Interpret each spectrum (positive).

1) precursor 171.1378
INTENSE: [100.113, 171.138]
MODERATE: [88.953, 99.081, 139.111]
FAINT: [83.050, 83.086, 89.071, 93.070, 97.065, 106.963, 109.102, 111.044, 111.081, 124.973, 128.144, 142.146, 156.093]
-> Likely formula C10H18O2 ([M+H]+, ion C10H19O2+). Eluted at 9.1 min.

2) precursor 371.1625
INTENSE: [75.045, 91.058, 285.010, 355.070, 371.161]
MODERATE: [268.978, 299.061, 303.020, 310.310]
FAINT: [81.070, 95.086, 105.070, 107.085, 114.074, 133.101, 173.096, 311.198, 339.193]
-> Reads as siloxane background ion. Eluted at 10.5 min.

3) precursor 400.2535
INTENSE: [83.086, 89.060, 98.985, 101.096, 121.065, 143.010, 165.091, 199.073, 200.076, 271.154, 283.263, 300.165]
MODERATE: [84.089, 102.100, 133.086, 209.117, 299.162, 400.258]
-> [M+H]+ of C18H39O7P; best candidate, uncertain: Tri(butoxyethyl)phosphate, CCCCOCCOP(=O)(OCCOCCCC)OCCOCCCC. The selected precursor is its M+1 isotope peak. Eluted at 10.4 min.

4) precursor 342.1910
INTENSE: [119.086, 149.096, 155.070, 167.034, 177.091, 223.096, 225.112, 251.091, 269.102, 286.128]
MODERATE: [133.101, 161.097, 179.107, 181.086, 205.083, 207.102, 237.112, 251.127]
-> Likely formula C17H24O6 ([M+NH4]+, ion C17H28NO6+). Eluted at 9.7 min.

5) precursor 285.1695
INTENSE: [81.070 [C6H9+], 95.086 [C7H11+], 109.065 [C7H9O+], 109.101 [C8H13+], 111.081 [C7H11O+], 123.080 [C8H11O+], 133.101 [C10H13+], 150.064, 167.107 [C10H15O2+], 169.086 [C9H13O3+], 179.143 [C12H19O+], 183.117 [C14H15+], 196.141, 197.133, 211.112, 211.133 [C12H19O3+ (loss of C3H6O2)], 225.128, 267.160 [C15H23O4+ (loss of H2O)]]
-> Likely formula C15H24O5 ([M+H]+, ion C15H25O5+). Eluted at 10.0 min.

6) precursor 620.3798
INTENSE: [209.117 [C12H17O3+], 237.112 [C13H17O4+], 293.175]
MODERATE: [149.097 [C10H13O+], 181.050 [C9H9O4+], 191.107 [C12H15O2+], 219.102 [C13H15O3+], 265.181 [C16H25O3+], 311.185]
FAINT: [87.045 [C4H7O2+], 133.086, 153.055, 163.039, 163.112, 234.193, 255.123, 278.220, 501.283]
-> Best ion formula, uncertain: C34H54NO9+. Eluted at 10.8 min.

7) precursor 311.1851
INTENSE: [115.039 [C5H7O3+], 121.101 [C9H13+], 131.086 [C10H11+], 132.089, 149.096 [C10H13O+], 167.070 [C9H11O3+], 195.101 [C11H15O3+], 203.106, 204.110, 209.118 [C12H17O3+], 223.095, 227.127, 237.112 [C13H17O4+ (loss of C4H10O)], 251.143]
MODERATE: [107.086 [C8H11+], 117.091 [C6H13O2+], 119.086 [C9H11+], 159.117 [C12H15+]]
-> Best ion formula, uncertain: C17H27O5+. A better scan would help confirm this. Eluted at 9.8 min.

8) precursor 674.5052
INTENSE: [117.091 [C6H13O2+], 175.133 [C9H19O3+]]
MODERATE: [97.065 [C6H9O+], 99.081 [C6H11O+], 101.096 [C6H13O+], 115.076 [C6H11O2+], 233.174]
FAINT: [119.086, 121.102, 123.081, 137.096, 143.085, 167.071, 179.070, 195.101, 201.091, 215.144, 570.450]
-> [M+NH4]+ of C33H68O12; best candidate, uncertain: PPG (11), CC(O)COC(C)COC(C)COC(C)COC(C)COC(C)COC(C)COC(C)COC(C)COC(C)COC(C)CO. Eluted at 9.6 min.
Candidates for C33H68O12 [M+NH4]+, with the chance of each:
- PPG (11), CC(O)COC(C)COC(C)COC(C)COC(C)COC(C)COC(C)COC(C)COC(C)COC(C)COC(C)CO, p=69%
- none of these, p=31%

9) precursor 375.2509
INTENSE: [375.252 [C21H36NaO4+ precursor]]
MODERATE: [81.071 [C6H9+], 93.070 [C7H9+], 95.086 [C7H11+], 107.085 [C8H11+], 109.066 [C7H9O+], 109.102 [C8H13+], 119.086 [C9H11+], 121.102 [C9H13+], 135.081 [C9H11O+], 147.117 [C11H15+], 157.102 [C12H13+], 159.116, 283.169, 319.017, 343.227, 357.282, 360.019]
-> Best ion formula, uncertain: C21H36NaO4+. Another ion of the same compound would help confirm this. Eluted at 10.7 min.

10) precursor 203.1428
INTENSE: [185.132 [C14H17+ (loss of H2O)], 203.143 [C14H19O+ precursor]]
MODERATE: [157.101 [C12H13+ (loss of C2H6O)], 161.096 [C11H13O+ (loss of C3H6)], 170.109 [C13H14+•]]
FAINT: [105.071, 119.086 [C9H11+ (loss of C5H8O)], 133.101, 142.077, 143.086 [C11H11+ (loss of C3H8O)], 145.101, 155.085 [C12H11+ (loss of C2H8O)], 156.093, 159.117, 160.088, 161.132 [C12H17+ (loss of C2H2O)], 175.112 [C12H15O+ (loss of C2H4)]]
-> Likely formula C14H18O ([M+H]+, ion C14H19O+). Eluted at 10.4 min.

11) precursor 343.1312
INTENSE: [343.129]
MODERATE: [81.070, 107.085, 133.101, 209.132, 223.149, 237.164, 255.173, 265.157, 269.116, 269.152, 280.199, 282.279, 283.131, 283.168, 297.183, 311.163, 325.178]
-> Low-mass fragments fit 133.101 C10H13+, 107.085 C8H11+, 81.070 C6H9+. Eluted at 10.0 min.

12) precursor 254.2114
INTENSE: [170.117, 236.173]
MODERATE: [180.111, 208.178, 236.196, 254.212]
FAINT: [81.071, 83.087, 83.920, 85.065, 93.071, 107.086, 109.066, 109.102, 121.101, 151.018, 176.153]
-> Best ion formula, uncertain: C15H28NO2+. Much of the strong signal is not assigned to this ion. Eluted at 10.0 min.

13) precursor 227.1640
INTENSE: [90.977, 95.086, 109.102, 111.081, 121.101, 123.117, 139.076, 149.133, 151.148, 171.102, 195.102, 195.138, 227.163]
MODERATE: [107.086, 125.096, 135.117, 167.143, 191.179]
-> Mass differences fit CH4O to 195.138, C4H8 to 171.102, C2H4O2 to 167.143. Low-mass fragments fit 171.102 C9H15O3+, 167.143 C11H19O+, 151.148 C11H19+, 149.133 C11H17+, 135.117 C10H15+, 125.096 C8H13O+, 123.117 C9H15+, 121.101 C9H13+, 111.081 C7H11O+, 109.102 C8H13+, 107.086 C8H11+, 95.086 C7H11+. Eluted at 9.8 min.

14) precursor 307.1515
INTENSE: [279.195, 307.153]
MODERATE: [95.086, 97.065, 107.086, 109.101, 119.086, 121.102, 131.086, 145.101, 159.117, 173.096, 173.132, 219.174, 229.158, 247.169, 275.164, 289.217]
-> Likely formula C15H24O5 ([M+Na]+, ion C15H24NaO5+). Much of the strong signal is not assigned to this ion. Eluted at 10.1 min.

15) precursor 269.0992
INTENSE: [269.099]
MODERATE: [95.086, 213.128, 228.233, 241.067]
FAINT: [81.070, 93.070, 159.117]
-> Low-mass fragments fit 95.086 C7H11+, 93.070 C7H9+, 81.070 C6H9+. Eluted at 11.1 min.

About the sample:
Source given for the study: environmental samples
MS platform: Q Exactive
This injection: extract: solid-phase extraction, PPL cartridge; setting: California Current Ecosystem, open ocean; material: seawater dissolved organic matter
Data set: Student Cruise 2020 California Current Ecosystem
Tags: DOM, Ocean, CCE
Accession: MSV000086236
